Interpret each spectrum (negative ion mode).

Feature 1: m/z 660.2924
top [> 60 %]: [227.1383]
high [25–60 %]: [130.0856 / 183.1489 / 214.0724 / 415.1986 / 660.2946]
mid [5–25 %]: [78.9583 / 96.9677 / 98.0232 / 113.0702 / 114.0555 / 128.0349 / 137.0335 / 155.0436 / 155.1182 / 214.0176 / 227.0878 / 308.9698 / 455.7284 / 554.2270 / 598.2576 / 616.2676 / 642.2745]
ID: Neutral losses: H2O to 642.2745. Fragments with one fitting formula: 114.0555 C5H8NO2-. Retention 4.8 min. Collision energy 40.

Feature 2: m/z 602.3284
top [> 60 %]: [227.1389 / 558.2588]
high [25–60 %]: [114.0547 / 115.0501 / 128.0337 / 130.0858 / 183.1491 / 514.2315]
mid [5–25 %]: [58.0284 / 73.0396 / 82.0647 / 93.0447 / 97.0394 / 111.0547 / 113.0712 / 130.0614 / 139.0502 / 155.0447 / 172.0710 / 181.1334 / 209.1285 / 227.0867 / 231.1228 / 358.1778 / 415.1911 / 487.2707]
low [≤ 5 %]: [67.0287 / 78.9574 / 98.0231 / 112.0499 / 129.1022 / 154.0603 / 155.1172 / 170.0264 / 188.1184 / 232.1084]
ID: Fragments with one fitting formula: 114.0547 C5H8NO2-, 113.0712 C5H9N2O-, 93.0447 C5H5N2-, 73.0396 C2H5N2O-, 58.0284 C2H4NO-. Ranked ion formulas (unconfirmed): C28H48N3O11-, score 0.14. The spectrum may be mixed. Retention 4.8 min. Collision energy 40.

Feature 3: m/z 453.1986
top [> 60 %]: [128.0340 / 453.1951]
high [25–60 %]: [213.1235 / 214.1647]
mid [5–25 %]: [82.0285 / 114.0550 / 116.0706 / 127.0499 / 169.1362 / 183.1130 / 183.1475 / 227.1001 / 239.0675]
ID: Likely magnesium adduct ion: MgC18H36NO8Cl-. Estimated probability 0.52. Retention 4.8 min. Collision energy 40.
